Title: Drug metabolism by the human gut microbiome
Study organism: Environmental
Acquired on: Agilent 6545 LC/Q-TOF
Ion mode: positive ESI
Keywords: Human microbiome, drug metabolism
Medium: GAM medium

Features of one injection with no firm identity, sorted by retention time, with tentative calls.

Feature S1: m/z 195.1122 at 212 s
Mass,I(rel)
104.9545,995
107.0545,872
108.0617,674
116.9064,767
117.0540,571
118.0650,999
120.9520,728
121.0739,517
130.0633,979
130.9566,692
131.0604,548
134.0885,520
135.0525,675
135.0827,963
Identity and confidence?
Likely formula C10H14N2O2 ([M+H]+, ion C10H15N2O2+). Some main peaks are unassigned, so the spectrum may be mixed.

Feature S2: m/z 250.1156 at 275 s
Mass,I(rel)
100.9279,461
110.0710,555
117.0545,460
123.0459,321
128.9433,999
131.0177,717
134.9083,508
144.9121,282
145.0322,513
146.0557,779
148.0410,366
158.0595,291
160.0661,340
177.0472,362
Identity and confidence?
Best ion formula, uncertain: C10H17N3NaO3+. Another ion of the same compound would help confirm this. Some main peaks are unassigned, so the spectrum may be mixed.

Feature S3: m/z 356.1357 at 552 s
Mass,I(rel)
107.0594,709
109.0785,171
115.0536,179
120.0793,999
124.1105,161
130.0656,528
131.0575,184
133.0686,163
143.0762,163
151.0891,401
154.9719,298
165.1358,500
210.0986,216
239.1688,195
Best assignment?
Fragments with one fitting formula: 130.0656 C9H8N+, 115.0536 C9H7+. Possible markers: 130.0656 (indole methylene). No formula scored well. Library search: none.

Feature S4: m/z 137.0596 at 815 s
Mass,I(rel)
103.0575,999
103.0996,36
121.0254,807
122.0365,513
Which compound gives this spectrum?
Likely formula C8H8O2 ([M+H]+, ion C8H9O2+). Some main peaks are unassigned, so the spectrum may be mixed.

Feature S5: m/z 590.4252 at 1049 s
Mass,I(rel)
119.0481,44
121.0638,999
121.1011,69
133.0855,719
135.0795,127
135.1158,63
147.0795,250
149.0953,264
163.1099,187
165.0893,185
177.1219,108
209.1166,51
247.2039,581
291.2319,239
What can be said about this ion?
[M+NH4]+ of C31H56O9; best candidate, uncertain: CCCCCCCCCc1ccc(OCCOCCOCCOCCOCCOCCOCCOCCO)cc1.
Ranked candidates for C31H56O9 [M+NH4]+: CCCCCCCCCc1ccc(OCCOCCOCCOCCOCCOCCOCCOCCO)cc1 0.67; none of these 0.33
Peak formulas, by exact mass: 291.2319 C19H31O2+; 247.2039 C17H27O+; 209.1166 C12H17O3+; 165.0893 C10H13O2+; 163.1099 C11H15O+; 149.0953 C10H13O+; 147.0795 C10H11O+; 135.1158 C10H15+; 135.0795 C9H11O+; 121.1011 C9H13+; 121.0638 C8H9O+; 119.0481 C8H7O+

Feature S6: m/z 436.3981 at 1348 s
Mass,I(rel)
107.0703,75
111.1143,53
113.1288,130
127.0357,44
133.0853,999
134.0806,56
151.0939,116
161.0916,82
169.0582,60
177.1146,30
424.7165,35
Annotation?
Fragments with one fitting formula: 134.0806 C5H12NO3+, 107.0703 C4H11O3+. No formula scored well. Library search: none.

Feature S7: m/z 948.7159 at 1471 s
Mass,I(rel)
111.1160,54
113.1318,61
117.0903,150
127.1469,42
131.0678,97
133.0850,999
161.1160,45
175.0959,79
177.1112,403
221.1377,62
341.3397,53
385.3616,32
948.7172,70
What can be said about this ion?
Tentatively CCCCCCCCCCCCCCCCCCOCCOCCOCCOCCOCCOCCOCCOCCOCCOCCOCCOCCOCCOCCOCCO or a related isomer (C48H98O16, [M+NH4]+).
Ranked candidates for C48H98O16 [M+NH4]+: CCCCCCCCCCCCCCCCCCOCCOCCOCCOCCOCCOCCOCCOCCOCCOCCOCCOCCOCCOCCOCCO 0.59; none of these 0.41
Peak formulas, by exact mass: 948.7172 C48H102NO16+ precursor; 341.3397 C22H45O2+; 221.1377 C10H21O5+; 177.1112 C8H17O4+; 175.0959 C8H15O4+; 161.1160 C8H17O3+; 133.0850 C6H13O3+; 127.1469 C9H19+; 117.0903 C6H13O2+; 113.1318 C8H17+; 111.1160 C8H15+
